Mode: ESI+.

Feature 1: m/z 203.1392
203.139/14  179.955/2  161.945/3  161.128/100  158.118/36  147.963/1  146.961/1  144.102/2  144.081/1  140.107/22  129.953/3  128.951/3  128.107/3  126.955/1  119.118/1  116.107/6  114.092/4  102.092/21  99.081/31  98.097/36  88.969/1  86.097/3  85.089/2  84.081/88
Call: Ion C9H19N2O3+, likely [M+H]+ of C9H18N2O3; structure open. Confidence 0.86. Retention time: 2.3 min.
Peaks: 84.081 C5H10N+; 98.097 C6H12N+; 99.081 C6H11O+; 102.092 C5H12NO+; 114.092 C6H12NO+; 116.107 C6H14NO+; 140.107 C8H14NO+; 158.118 C8H16NO2+; 161.128 C7H17N2O2+; 203.139 precursor
Candidates for C9H18N2O3 [M+H]+, with the chance of each: CC(=O)NCCCCCN(O)C(C)=O (in silico) 21%; something else 79%

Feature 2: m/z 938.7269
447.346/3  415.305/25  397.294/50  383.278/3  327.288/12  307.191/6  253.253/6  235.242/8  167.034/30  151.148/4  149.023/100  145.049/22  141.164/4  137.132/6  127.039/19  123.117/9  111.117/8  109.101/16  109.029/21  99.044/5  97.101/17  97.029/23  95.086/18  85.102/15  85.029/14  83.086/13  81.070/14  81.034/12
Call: Low-mass fragments fit 137.132 C10H17+, 127.039 C6H7O3+, 123.117 C9H15+, 111.117 C8H15+, 109.101 C8H13+, 109.029 C6H5O2+, 97.101 C7H13+, 97.029 C5H5O2+, 95.086 C7H11+, 85.102 C6H13+, 85.029 C4H5O2+, 83.086 C6H11+, 81.070 C6H9+, 81.034 C5H5O+. No confident formula. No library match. Retention time: 7.3 min.

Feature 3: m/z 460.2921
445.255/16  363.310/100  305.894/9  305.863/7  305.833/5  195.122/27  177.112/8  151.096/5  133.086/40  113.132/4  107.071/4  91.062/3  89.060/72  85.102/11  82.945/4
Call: Likely CCCCCCCCCCCCOCCOCCOCCOCCOS(=O)(=O)O or a close isomer (C20H42O8S, [M+NH4]+). Likely class: Organic sulfuric acids and derivatives. Confidence 0.74. Retention time: 7.4 min.
Peaks: 85.102 C6H13+; 89.060 C4H9O2+; 113.132 C8H17+; 133.086 C6H13O3+; 177.112 C8H17O4+; 195.122 C8H19O5+; 363.310 C20H43O5+
Candidates for C20H42O8S [M+NH4]+, with the chance of each: CCCCCCCCCCCCOCCOCCOCCOCCOS(=O)(=O)O 74%; something else 26%

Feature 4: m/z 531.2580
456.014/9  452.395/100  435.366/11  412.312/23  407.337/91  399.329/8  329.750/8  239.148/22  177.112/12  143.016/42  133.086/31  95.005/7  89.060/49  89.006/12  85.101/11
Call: Low-mass fragments fit 89.060 C4H9O2+, 85.101 C6H13+. Possible markers: 89.060 (polyethylene glycol unit). No confident formula. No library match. Retention time: 7.7 min.

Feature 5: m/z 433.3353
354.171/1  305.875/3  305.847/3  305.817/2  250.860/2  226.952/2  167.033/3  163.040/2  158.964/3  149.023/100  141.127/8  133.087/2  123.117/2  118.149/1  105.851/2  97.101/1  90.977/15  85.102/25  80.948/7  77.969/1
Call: Low-mass fragments fit 85.102 C6H13+. Ranked ion formulas (unconfirmed): C24H49O4S+ (score 0.31, explains 54%). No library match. Retention time: 8.9 min.

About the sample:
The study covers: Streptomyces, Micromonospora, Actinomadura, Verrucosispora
Acquired on: Q Exactive
Preparation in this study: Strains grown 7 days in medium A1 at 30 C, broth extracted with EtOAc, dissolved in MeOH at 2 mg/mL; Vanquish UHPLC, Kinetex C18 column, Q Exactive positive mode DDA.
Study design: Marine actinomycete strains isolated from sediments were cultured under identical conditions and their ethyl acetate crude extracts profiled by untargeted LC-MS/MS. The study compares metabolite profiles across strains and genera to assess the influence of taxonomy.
Material: bacterial culture crude extract
Strain: PTE-078
Method: Q Exactive, C18, positive mode
Medium: medium A1
Extract: ethyl acetate
Time: 7 days
Title: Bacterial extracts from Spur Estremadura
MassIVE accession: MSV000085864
